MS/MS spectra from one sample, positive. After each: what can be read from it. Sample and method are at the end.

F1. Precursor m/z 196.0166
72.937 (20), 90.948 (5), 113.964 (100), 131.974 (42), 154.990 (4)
Reads as inorganic or metal-containing ion. Retention 14.1 min.

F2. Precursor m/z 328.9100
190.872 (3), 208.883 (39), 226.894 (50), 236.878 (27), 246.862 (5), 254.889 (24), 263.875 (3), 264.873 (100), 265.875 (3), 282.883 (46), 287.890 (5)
Reads as inorganic or metal-containing ion. Retention 14.1 min.

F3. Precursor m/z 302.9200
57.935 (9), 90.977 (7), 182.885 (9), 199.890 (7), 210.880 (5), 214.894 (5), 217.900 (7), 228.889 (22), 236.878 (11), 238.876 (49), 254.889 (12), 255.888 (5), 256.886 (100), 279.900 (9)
Reads as inorganic or metal-containing ion. Retention 14.1 min.

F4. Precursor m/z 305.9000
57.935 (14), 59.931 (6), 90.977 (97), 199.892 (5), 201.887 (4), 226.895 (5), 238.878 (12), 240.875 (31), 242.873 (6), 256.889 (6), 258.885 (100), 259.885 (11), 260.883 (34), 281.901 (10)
Reads as inorganic or metal-containing ion. Retention 14.1 min.

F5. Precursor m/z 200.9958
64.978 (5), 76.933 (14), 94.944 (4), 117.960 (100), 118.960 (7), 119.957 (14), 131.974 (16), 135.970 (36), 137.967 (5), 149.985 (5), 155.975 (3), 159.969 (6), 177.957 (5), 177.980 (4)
Reads as inorganic or metal-containing ion. Retention 14.1 min.

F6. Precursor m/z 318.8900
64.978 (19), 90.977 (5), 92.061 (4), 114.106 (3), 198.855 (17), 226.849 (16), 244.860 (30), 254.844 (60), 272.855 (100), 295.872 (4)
Reads as inorganic or metal-containing ion. Retention 14.1 min.

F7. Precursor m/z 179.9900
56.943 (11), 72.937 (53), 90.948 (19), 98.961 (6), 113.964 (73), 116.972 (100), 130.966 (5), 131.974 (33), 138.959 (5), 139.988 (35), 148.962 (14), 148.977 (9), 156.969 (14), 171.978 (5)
Reads as inorganic or metal-containing ion. Retention 14.1 min.

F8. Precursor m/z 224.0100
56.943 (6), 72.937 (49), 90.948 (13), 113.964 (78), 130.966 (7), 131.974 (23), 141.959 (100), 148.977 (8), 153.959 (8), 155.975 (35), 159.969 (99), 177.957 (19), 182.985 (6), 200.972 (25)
Reads as inorganic or metal-containing ion. Retention 14.1 min.

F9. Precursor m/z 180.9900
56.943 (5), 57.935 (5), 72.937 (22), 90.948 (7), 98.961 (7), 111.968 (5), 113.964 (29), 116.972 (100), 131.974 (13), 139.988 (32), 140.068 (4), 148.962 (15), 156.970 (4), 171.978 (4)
Reads as inorganic or metal-containing ion. Retention 14.1 min.

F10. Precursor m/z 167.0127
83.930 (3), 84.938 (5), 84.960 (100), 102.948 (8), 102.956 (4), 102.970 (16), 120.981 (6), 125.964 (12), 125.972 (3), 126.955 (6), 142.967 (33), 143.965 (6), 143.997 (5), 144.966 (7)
Reads as inorganic or metal-containing ion. Retention 14.2 min.

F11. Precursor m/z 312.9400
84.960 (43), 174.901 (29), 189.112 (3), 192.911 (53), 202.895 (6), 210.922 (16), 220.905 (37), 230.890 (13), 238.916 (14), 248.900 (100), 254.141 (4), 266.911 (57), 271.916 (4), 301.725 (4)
Reads as inorganic or metal-containing ion. Retention 14.2 min.

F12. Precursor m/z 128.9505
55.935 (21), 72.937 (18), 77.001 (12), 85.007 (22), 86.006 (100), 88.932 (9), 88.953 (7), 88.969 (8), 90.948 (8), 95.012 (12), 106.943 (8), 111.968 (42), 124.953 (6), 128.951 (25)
Reads as inorganic or metal-containing ion. Retention 14.2 min.

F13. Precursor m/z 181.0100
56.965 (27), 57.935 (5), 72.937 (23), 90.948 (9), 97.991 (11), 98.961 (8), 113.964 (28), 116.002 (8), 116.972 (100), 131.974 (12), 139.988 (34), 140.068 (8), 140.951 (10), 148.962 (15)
Reads as inorganic or metal-containing ion. Retention 14.2 min.

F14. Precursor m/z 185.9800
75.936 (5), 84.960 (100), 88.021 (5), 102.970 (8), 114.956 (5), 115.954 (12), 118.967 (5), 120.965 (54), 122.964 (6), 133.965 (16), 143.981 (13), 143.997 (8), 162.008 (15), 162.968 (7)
Reads as inorganic or metal-containing ion. Retention 14.2 min.

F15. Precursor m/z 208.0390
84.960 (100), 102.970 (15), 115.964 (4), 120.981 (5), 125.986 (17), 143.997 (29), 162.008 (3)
Probably not a sample metabolite as such: calcium adduct ion, CaC7H10N3O2+. Retention 14.2 min.

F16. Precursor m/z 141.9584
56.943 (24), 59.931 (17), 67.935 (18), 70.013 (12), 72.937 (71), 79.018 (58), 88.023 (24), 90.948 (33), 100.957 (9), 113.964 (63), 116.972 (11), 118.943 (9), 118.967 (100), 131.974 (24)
Reads as inorganic or metal-containing ion. Retention 14.3 min.

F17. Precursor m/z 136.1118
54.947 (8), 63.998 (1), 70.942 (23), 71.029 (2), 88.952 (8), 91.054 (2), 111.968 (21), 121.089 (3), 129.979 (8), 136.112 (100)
Best ion formula, uncertain: C9H14N+. Retention 14.3 min.

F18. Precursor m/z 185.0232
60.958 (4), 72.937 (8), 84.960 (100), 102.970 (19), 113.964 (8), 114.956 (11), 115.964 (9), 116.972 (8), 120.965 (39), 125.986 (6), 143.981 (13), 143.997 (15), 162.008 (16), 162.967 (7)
Reads as inorganic or metal-containing ion. Retention 14.3 min.

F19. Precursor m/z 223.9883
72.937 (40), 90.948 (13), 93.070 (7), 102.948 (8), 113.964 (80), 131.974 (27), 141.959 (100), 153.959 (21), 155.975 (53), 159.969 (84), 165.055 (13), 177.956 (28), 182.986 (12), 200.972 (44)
Reads as inorganic or metal-containing ion. Retention 14.3 min.

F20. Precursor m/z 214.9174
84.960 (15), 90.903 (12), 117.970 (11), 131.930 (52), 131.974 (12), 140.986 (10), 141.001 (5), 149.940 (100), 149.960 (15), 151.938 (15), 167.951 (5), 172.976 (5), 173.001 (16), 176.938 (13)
Reads as inorganic or metal-containing ion. Retention 14.3 min.

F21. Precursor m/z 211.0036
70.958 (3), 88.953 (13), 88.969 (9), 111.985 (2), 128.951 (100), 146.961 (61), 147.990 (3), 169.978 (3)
Reads as inorganic or metal-containing ion. Retention 14.3 min.

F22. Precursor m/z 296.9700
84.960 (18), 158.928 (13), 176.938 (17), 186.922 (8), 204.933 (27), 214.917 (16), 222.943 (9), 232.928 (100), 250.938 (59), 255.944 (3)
Reads as inorganic or metal-containing ion. Retention 14.3 min.

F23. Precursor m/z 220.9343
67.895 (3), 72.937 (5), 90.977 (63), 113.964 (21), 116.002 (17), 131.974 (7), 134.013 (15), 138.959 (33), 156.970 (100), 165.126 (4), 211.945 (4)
Reads as inorganic or metal-containing ion. Retention 14.3 min.

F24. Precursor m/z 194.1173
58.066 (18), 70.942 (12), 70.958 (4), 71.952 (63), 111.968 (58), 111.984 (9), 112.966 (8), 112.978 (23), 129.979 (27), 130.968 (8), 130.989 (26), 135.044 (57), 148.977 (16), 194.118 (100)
Likely formula C11H16NO2 ([M]+, ion C11H16NO2+). Some main peaks are unassigned, so the spectrum may be mixed. Retention 14.3 min.

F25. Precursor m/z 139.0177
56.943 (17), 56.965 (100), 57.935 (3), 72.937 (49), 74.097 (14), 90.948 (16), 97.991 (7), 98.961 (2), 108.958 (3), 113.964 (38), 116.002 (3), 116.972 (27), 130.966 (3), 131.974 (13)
Reads as inorganic or metal-containing ion. Retention 14.3 min.

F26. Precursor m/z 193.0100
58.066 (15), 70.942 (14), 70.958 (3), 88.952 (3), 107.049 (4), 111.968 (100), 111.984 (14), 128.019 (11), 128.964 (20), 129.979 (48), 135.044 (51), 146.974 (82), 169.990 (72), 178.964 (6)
Reads as inorganic or metal-containing ion. Retention 14.3 min.

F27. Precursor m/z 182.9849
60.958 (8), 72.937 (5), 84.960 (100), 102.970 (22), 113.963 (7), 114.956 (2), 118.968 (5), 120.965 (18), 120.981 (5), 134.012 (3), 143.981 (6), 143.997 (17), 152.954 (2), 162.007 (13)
Reads as inorganic or metal-containing ion. A better scan would help confirm this. Retention 14.4 min.

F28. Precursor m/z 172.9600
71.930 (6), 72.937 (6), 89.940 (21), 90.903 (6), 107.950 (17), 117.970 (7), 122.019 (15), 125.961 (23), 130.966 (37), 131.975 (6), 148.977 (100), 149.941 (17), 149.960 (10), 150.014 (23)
Reads as inorganic or metal-containing ion. Retention 14.4 min.

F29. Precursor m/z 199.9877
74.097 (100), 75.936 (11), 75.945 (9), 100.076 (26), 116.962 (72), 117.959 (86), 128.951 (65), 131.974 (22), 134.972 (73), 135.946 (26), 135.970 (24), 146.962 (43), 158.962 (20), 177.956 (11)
Reads as inorganic or metal-containing ion. Retention 14.4 min.

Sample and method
MS platform: Q Exactive
Study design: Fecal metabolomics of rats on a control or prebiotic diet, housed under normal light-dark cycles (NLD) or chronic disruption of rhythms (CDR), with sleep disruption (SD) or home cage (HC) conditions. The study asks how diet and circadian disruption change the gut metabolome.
This injection: run type: blank
Data set: ONR Primary - Rat - fecal
Keywords: ONR, Stool, metabolomics, sleep, GNPS
